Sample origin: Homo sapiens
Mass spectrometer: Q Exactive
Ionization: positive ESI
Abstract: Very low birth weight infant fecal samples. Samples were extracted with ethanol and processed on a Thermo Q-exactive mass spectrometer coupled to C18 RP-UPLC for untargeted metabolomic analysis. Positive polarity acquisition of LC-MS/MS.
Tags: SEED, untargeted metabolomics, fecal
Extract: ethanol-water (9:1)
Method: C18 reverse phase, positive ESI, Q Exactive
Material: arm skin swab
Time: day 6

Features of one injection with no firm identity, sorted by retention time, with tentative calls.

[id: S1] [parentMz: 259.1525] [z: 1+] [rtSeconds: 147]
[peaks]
(55.0547,94) "C4H7+"
(57.0340,197) "C3H5O+"
(67.0546,97) "C5H7+ (C8H16O5 lost)"
(69.0702,304) "C5H9+ (C8H14O5 lost)"
(79.0544,123) "C6H7+ (C7H16O5 lost)"
(81.0700,363) "C6H9+ (C7H14O5 lost)"
(83.0493,93) "C5H7O+ (C8H16O4 lost)"
(93.0699,265) "C7H9+ (C6H14O5 lost)"
(95.0855,413) "C7H11+ (C6H12O5 lost)"
(97.0648,168) "C6H9O+ (C7H14O4 lost)"
(97.1012,210) "C7H13+ (C6H10O5 lost)"
(101.0597,141) "C5H9O2+ (C8H14O3 lost)"
(105.0335,390) "C7H5O+ (C6H18O4 lost)"
(107.0855,87) "C8H11+ (C5H12O5 lost)"
(111.1168,133) "C8H15+ (C5H8O5 lost)"
(121.1012,917) "C9H13+ (C4H10O5 lost)"
(122.1044,100)
(129.0545,108) "C6H9O3+ (C7H14O2 lost)"
(131.0853,63) "C10H11+ (C3H12O5 lost)"
(139.1117,999) "C9H15O+ (C4H8O4 lost)"
(140.1151,112)
(149.0598,236)
(149.0961,100) "C10H13O+ (C3H10O4 lost)"
(163.1118,104) "C11H15O+ (C2H8O4 lost)"
(181.1223,192) "C11H17O2+ (C2H6O3 lost)"
(183.1017,127) "C10H15O3+ (C3H8O2 lost)"
(185.1174,151) "C10H17O3+ (C3H6O2 lost)"
(203.1276,824) "C10H19O4+ (C3H4O lost)"
(204.1311,95)
(205.1222,66) "C13H17O2+ (3 H2O lost)"
(207.1384,80)
(223.1329,111) "C13H19O3+ (2 H2O lost)"
(225.1136,70) "C12H17O4+ (CH6O lost)"
(225.1485,205)
(241.1429,254) "C13H21O4+ (H2O lost)"
(259.1534,687) "C13H23O5+ precursor"
$$$$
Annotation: Ion C13H23O5+, likely [M+H]+ of C13H22O5; structure open. Confidence 0.79.
Possible structures for C13H22O5 [M+H]+ (probability): 10-(oxiran-2-ylmethoxy)-10-oxodecanoic acid, O=C(O)CCCCCCCCC(=O)OCC1CO1 (0.09); O=C1CCCCCCCCC(=O)OCC(O)CO1 (in silico) (0.03); none of these (0.88)

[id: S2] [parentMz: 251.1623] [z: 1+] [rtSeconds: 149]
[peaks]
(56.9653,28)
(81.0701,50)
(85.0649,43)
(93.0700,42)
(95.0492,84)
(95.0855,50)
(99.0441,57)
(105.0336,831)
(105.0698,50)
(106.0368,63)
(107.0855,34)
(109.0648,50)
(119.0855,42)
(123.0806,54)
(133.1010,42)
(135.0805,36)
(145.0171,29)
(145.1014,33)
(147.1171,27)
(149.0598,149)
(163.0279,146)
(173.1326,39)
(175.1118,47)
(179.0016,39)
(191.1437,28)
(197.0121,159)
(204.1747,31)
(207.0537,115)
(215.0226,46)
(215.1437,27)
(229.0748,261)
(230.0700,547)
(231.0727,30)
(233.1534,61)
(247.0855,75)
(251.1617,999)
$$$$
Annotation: Fragments with one fitting formula: 133.1010 C10H13+, 119.0855 C9H11+, 105.0698 C8H9+, 95.0855 C7H11+, 81.0701 C6H9+.

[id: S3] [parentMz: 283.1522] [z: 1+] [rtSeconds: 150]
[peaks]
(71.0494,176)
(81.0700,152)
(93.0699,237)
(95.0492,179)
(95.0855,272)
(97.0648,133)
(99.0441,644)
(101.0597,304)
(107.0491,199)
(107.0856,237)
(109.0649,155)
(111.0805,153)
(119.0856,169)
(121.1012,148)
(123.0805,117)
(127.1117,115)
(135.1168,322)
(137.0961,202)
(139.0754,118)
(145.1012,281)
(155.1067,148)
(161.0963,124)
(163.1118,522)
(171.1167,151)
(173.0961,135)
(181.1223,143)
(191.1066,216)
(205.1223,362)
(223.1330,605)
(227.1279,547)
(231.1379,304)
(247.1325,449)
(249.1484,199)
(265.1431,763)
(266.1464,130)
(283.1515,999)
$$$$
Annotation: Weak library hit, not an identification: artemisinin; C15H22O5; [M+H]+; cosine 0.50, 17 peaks. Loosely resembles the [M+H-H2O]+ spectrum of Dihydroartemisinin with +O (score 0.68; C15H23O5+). Formula candidates: C15H23O5+ (100% of fragment height). If C15H23O5+: main product ions: 265.1431 C15H21O4+, 247.1325 C15H19O3+, 227.1279 C12H19O4+, 223.1330 C13H19O3+, 205.1223 C13H17O2+, 191.1066 C12H15O2+, 181.1223 C11H17O2+, 173.0961 C12H13O+, 171.1167 C13H15+, 163.1118 C11H15O+, 161.0963 C11H13O+, 155.1067 C9H15O2+, 145.1012 C11H13+, 139.0754 C8H11O2+, 137.0961 C9H13O+, 135.1168 C10H15+, 127.1117 C8H15O+, 123.0805 C8H11O+, 121.1012 C9H13+, 119.0856 C9H11+, 111.0805 C7H11O+, 109.0649 C7H9O+, 107.0856 C8H11+, 107.0491 C7H7O+, 101.0597 C5H9O2+, 99.0441 C5H7O2+, 97.0648 C6H9O+, 95.0855 C7H11+, 95.0492 C6H7O+, 93.0699 C7H9+, 81.0700 C6H9+, 71.0494 C4H7O+. Precursor loses H2O to 265.1431, 2 H2O to 247.1325.

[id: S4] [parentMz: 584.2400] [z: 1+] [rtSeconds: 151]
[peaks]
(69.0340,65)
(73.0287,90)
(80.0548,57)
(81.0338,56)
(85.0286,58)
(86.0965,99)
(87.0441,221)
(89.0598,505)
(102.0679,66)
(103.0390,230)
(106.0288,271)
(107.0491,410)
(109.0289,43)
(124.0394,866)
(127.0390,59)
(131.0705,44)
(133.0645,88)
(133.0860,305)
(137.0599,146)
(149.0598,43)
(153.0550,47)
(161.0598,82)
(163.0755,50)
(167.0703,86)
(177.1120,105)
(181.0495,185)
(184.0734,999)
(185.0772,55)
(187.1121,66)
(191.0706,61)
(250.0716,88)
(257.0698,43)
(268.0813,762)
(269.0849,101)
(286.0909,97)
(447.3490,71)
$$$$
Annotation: Fragments with one fitting formula: 103.0390 C4H7O3+, 89.0598 C4H9O2+, 87.0441 C4H7O2+, 86.0965 C5H12N+, 85.0286 C4H5O2+, 73.0287 C3H5O2+, 69.0340 C4H5O+. Possible markers: 89.0598 (polyethylene glycol unit).

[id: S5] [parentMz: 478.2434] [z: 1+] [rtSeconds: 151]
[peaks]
(59.0496,44) "C3H7O+"
(61.0289,48) "C2H5O2+"
(69.0339,101) "C4H5O+"
(85.0286,711) "C4H5O2+"
(91.0390,62) "C3H7O3+"
(97.0285,186) "C5H5O2+"
(99.0441,64) "C5H7O2+"
(107.0492,390) "C7H7O+"
(109.0285,67) "C6H5O2+"
(117.0699,145) "C9H9+"
(121.0285,176) "C7H5O2+"
(123.0440,126) "C7H7O2+"
(125.0963,41) "C8H13O+"
(127.0390,213) "C6H7O3+"
(131.0855,45) "C10H11+"
(133.0648,396) "C9H9O+"
(134.0680,42)
(137.0595,56) "C8H9O2+"
(145.0496,279) "C6H9O4+"
(147.0805,195) "C10H11O+"
(159.0806,47) "C11H11O+"
(161.0963,54) "C11H13O+"
(163.0758,74) "C10H11O2+"
(171.1168,114) "C13H15+"
(180.0869,123) "C6H14NO5+"
(187.1118,203) "C13H15O+"
(197.0599,44) "C13H9O2+"
(199.0753,39)
(211.0756,237) "C14H11O2+"
(213.0914,51) "C14H13O2+"
(225.0918,90) "C15H13O2+"
(239.1071,57) "C16H15O2+"
(279.1380,41)
(281.1532,999) "C19H21O2+ (C6H15NO6 lost)"
(282.1566,240)
(447.3472,52)
$$$$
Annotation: [M+NH4]+ of C25H32O8; a weak lead is Aceroside I, OCC1OC(Oc2ccc3cc2Oc2ccc(cc2)CCC(O)CCCC3)C(O)C(O)C1O or something close to it. Confidence 0.52.
Possible structures for C25H32O8 [M+NH4]+ (probability): Aceroside I, OCC1OC(Oc2ccc3cc2Oc2ccc(cc2)CCC(O)CCCC3)C(O)C(O)C1O (0.20); Aceroside B1, OCC1OC(Oc2ccc3cc2Oc2ccc(cc2)CCCCC(O)CC3)C(O)C(O)C1O (0.10); OCC1OC(Oc2cc3ccc2Oc2ccc(cc2)CCC(O)CCCC3)C(O)C(O)C1O (0.03); none of these (0.67)

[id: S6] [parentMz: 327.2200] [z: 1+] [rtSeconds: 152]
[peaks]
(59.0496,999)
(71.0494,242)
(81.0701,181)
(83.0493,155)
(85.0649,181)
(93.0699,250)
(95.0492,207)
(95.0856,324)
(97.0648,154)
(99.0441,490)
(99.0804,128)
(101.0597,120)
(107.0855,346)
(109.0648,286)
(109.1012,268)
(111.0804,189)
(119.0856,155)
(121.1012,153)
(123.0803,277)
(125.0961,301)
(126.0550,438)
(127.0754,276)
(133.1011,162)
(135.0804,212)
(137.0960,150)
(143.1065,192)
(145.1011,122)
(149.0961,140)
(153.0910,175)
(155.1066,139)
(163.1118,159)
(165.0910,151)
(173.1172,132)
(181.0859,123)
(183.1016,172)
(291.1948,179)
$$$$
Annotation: Fragments with one fitting formula: 133.1011 C10H13+, 121.1012 C9H13+, 119.0856 C9H11+, 109.1012 C8H13+, 107.0855 C8H11+, 95.0856 C7H11+, 93.0699 C7H9+, 81.0701 C6H9+, 59.0496 C3H7O+.

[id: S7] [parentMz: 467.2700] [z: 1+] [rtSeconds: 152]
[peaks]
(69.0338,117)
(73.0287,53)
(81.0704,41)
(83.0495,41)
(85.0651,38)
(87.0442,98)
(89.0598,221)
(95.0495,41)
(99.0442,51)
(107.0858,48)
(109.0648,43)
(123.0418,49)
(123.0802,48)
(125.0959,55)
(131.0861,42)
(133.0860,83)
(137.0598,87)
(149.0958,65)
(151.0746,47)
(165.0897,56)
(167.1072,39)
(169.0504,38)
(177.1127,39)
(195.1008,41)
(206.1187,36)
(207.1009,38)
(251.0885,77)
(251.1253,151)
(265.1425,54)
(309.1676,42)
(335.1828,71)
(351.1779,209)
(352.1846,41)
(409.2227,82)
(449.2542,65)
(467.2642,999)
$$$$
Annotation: Fragments with one fitting formula: 131.0861 C10H11+, 107.0858 C8H11+, 95.0495 C6H7O+, 89.0598 C4H9O2+, 87.0442 C4H7O2+, 81.0704 C6H9+, 73.0287 C3H5O2+, 69.0338 C4H5O+. Possible markers: 89.0598 (polyethylene glycol unit).

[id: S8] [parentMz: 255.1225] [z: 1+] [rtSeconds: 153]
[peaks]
(71.0494,30)
(99.0440,24)
(105.0335,187) "C7H5O+ benzoyl"
(149.0597,999) "C9H9O2+ (C4H10O3 lost)"
(150.0630,109)
(169.0858,61) "C9H13O3+ (C4H6O2 lost)"
$$$$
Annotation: [M+H]+ of C13H18O5, probably 2-[2-(2-hydroxyethoxy)ethoxy]ethyl benzoate, O=C(OCCOCCOCCO)c1ccccc1. Class: Benzene and substituted derivatives. Confidence 0.79.
Possible structures for C13H18O5 [M+H]+ (probability): 2-[2-(2-hydroxyethoxy)ethoxy]ethyl benzoate, O=C(OCCOCCOCCO)c1ccccc1 (0.79); none of these (0.21)

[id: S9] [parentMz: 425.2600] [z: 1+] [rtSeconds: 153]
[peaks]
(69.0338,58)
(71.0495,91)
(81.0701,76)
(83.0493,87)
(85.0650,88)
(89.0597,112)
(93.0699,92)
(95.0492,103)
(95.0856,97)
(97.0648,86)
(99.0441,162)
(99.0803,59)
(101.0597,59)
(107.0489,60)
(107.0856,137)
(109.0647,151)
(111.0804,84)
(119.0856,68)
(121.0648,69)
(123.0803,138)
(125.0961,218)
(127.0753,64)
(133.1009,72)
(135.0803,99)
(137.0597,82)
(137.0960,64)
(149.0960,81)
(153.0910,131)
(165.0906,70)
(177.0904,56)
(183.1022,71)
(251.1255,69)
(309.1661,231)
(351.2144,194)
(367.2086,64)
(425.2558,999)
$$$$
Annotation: Fragments with one fitting formula: 133.1009 C10H13+, 119.0856 C9H11+, 107.0856 C8H11+, 95.0856 C7H11+, 93.0699 C7H9+, 89.0597 C4H9O2+, 81.0701 C6H9+, 71.0495 C4H7O+. Possible markers: 89.0597 (polyethylene glycol unit).

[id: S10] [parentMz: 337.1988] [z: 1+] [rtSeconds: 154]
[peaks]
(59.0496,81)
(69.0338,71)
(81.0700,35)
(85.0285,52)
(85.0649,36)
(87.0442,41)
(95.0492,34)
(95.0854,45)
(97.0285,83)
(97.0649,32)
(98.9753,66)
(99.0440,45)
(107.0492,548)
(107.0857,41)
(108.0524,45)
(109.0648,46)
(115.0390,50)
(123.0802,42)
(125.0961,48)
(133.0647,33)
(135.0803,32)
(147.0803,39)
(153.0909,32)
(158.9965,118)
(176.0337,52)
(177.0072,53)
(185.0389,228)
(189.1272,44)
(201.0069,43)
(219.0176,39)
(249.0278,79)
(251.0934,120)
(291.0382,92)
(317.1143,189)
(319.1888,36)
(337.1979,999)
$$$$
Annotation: Best ion formula, uncertain: C17H30NaO5+.

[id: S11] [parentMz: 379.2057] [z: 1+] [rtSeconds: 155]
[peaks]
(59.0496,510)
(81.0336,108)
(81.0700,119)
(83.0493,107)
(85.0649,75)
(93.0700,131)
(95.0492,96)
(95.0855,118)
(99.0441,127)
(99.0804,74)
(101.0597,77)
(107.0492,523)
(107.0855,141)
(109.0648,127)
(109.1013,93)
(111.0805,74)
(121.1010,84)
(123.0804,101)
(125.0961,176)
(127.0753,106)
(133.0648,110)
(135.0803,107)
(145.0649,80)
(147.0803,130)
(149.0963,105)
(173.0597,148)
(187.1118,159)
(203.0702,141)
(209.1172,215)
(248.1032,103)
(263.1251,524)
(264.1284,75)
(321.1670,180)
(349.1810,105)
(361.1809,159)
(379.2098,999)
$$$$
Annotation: Fragments with one fitting formula: 121.1010 C9H13+, 109.1013 C8H13+, 107.0855 C8H11+, 95.0855 C7H11+, 93.0700 C7H9+, 81.0700 C6H9+, 59.0496 C3H7O+.

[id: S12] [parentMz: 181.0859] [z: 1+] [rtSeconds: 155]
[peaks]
(55.0547,22)
(56.9653,63)
(57.0704,28)
(59.0496,20)
(65.0390,25)
(67.0546,21)
(79.0544,132) "C6H7+ (C4H6O3 lost)"
(83.0857,24)
(93.0699,46) "C7H9+ (C3H4O3 lost)"
(95.0492,195) "C6H7O+ (C4H6O2 lost)"
(97.0648,21)
(99.0442,20)
(105.0335,999) "C7H5O+ (C3H8O2 lost)"
(106.0368,76)
(107.0855,56) "C8H11+ (C2H2O3 lost)"
(109.0647,20)
(121.0647,37)
(121.1012,75)
(123.0440,286) "C7H7O2+ (C3H6O lost)"
(123.0803,25)
(135.0804,82) "C9H11O+ (CH2O2 lost)"
(135.1167,27)
(136.0462,27)
(139.0514,38)
(163.0754,578) "C10H11O2+ (H2O lost)"
(163.1115,26)
(164.0789,80)
(171.0330,41)
(171.0650,53)
(181.0855,89) "C10H13O3+ precursor"
$$$$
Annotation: Composition C10H13O3+; not identified further. A better scan would help confirm this. Confidence 0.97.

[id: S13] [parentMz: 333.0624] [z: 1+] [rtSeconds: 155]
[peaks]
(71.0495,29) "C4H7O+"
(81.0701,31) "C6H9+"
(93.0700,23) "C7H9+"
(95.0491,28) "C6H7O+"
(95.0855,23) "C7H11+"
(97.0650,19) "C6H9O+"
(99.0439,28) "C5H7O2+"
(105.0335,39) "C7H5O+"
(107.0856,35) "C8H11+"
(109.0648,74) "C7H9O+"
(109.1011,22) "C8H13+"
(111.0805,24) "C7H11O+"
(123.0803,28) "C8H11O+"
(125.0961,66) "C8H13O+"
(127.0752,22) "C7H11O2+"
(127.1116,38)
(133.1012,19) "C10H13+ (C2HN4NaO4S lost)"
(137.0596,68) "C8H9O2+ (C4H5N4NaO2S lost)"
(149.0598,305) "C9H9O2+ (C3H5N4NaO2S lost)"
(150.0630,43)
(155.1066,37)
(163.1116,20)
(165.0912,20) "C10H13O2+ (C2HN4NaO2S lost)"
(167.0704,54) "C9H11O3+ (C3H3N4NaOS lost)"
(175.1118,21)
(183.1018,48) "C11H14NNa+•"
(189.1119,25)
(193.1586,20)
(211.1689,26)
(254.0899,36) "C12H13N3NaO2+ (HNO2S lost)"
(261.1842,24)
(269.1745,41)
(279.1950,79)
(280.1984,22)
(297.2054,38)
(333.0625,999) "C12H14N4NaO4S+ precursor"
$$$$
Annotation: [M+Na]+ of C12H14N4O4S; a weak lead is Sulfadimethoxine, COc1cc(NS(=O)(=O)c2ccc(N)cc2)nc(OC)n1 or something close to it. This ion alone may not settle the call. Confidence 0.60.

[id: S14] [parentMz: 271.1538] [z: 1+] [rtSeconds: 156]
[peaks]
(57.0340,79) "C3H5O+"
(67.0546,113) "C5H7+"
(69.0702,47) "C5H9+"
(71.0494,51) "C4H7O+"
(81.0700,154) "C6H9+ (C8H14O5 lost)"
(83.0493,68) "C5H7O+ (C9H16O4 lost)"
(85.0649,41) "C5H9O+ (C9H14O4 lost)"
(91.0542,159) "C7H7+ (C7H16O5 lost)"
(93.0698,119) "C7H9+ (C7H14O5 lost)"
(95.0854,45) "C7H11+ (C7H12O5 lost)"
(99.0440,60) "C5H7O2+ (C9H16O3 lost)"
(99.0804,100) "C6H11O+ (C8H12O4 lost)"
(105.0698,113) "C8H9+ (C6H14O5 lost)"
(107.0855,179) "C8H11+ (C6H12O5 lost)"
(109.0647,62) "C7H9O+ (C7H14O4 lost)"
(109.1012,342) "C8H13+ (C6H10O5 lost)"
(121.1011,39)
(123.0804,58) "C8H11O+ (C6H12O4 lost)"
(123.1167,76) "C9H15+ (C5H8O5 lost)"
(127.0753,210) "C7H11O2+ (C7H12O3 lost)"
(127.1117,41) "C8H15O+ (C6H8O4 lost)"
(133.1011,623) "C10H13+ (C4H10O5 lost)"
(134.1044,69)
(139.0753,245) "C8H11O2+ (C6H12O3 lost)"
(149.0597,64) "C9H9O2+ (C5H14O3 lost)"
(149.0960,82) "C10H13O+ (C4H10O4 lost)"
(151.0755,119) "C9H11O2+ (C5H12O3 lost)"
(151.1117,434) "C10H15O+ (C4H8O4 lost)"
(152.1151,43)
(169.1222,76) "C10H17O2+ (C4H6O3 lost)"
(184.1047,49)
(215.1279,43) "C11H19O4+ (C3H4O lost)"
(219.1380,171)
(237.1485,999)
(253.1431,120) "C14H21O4+ (H2O lost)"
(271.1534,288) "C14H23O5+ precursor"
$$$$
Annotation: Best ion formula, uncertain: C14H23O5+. A better scan would help confirm this. Confidence 0.72.

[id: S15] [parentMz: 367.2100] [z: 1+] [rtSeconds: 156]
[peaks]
(59.0496,30) "C3H7O+"
(71.0494,42) "C4H7O+"
(81.0700,35) "C6H9+"
(83.0492,34) "C5H7O+"
(85.0648,35) "C5H9O+"
(93.0699,48) "C7H9+"
(95.0492,50) "C6H7O+"
(95.0855,40) "C7H11+"
(99.0441,138) "C5H7O2+"
(101.0598,31) "C5H9O2+"
(105.0335,32) "C7H5O+"
(107.0492,33) "C7H7O+"
(107.0854,58) "C8H11+"
(109.0648,59) "C7H9O+"
(109.1011,33) "C8H13+"
(111.0804,42) "C7H11O+"
(119.0854,36) "C9H11+"
(121.0284,68) "C7H5O2+"
(123.0804,52) "C8H11O+"
(125.0961,60) "C8H13O+"
(127.0751,40) "C7H11O2+"
(135.0801,40) "C9H11O+"
(137.0960,33) "C9H13O+"
(149.0598,96) "C9H9O2+"
(149.0962,39) "C10H13O+"
(153.0910,35) "C9H13O2+"
(165.0547,74) "C9H9O3+"
(165.0894,102)
(183.1015,46) "C10H15O3+ (C10H16O3 lost)"
(193.1221,32) "C12H17O2+ (C8H14O4 lost)"
(225.1099,51)
(251.1261,33)
(309.1676,36)
(331.1920,38) "C20H27O4+ (2 H2O lost)"
(349.2000,90) "C20H29O5+ (H2O lost)"
(367.2096,999) "C20H31O6+ precursor"
$$$$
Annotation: Ion C20H31O6+, likely [M+H]+ of C20H30O6; structure open. Confidence 0.80.

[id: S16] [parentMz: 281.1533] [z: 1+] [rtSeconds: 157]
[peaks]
(55.0548,26)
(81.0701,36)
(93.0700,26)
(95.0491,29)
(95.0856,36)
(99.0440,37)
(107.0492,181) "C7H7O+ (C12H14O lost)"
(107.0855,28)
(109.0648,38)
(123.0804,27)
(133.0648,105) "C9H9O+ (C10H12O lost)"
(135.0804,28)
(147.0804,64) "C10H11O+ (C9H10O lost)"
(153.0912,33)
(159.0804,26)
(161.0962,41) "C11H13O+ (C8H8O lost)"
(166.0601,43)
(176.0835,32)
(183.0805,40)
(187.1118,64) "C13H15O+ (C6H6O lost)"
(197.0597,259) "C13H9O2+ (C6H12 lost)"
(198.0633,36)
(199.0753,135) "C13H11O2+ (C6H10 lost)"
(207.0806,29)
(211.0754,999) "C14H11O2+ (C5H10 lost)"
(212.0787,159)
(213.0912,53) "C14H13O2+ (C5H8 lost)"
(225.0912,298) "C15H13O2+ (C4H8 lost)"
(226.0947,51)
(239.1068,94) "C16H15O2+ (C3H6 lost)"
(241.0739,33)
(245.1539,29)
(259.0851,77)
(263.2115,102)
(277.0960,33)
(281.1536,545) "C19H21O2+ precursor"
$$$$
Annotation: Ion C19H21O2+, likely [M+H]+ of C19H20O2; structure open. Confidence 0.78.
Possible structures for C19H20O2 [M+H]+ (probability): Oc1ccc2cc1-c1cc(ccc1O)CCCC=CCC2 (in silico) (0.07); Oc1ccc2cc1Oc1ccc(cc1)CCCC=CCC2 (0.04); none of these (0.89)
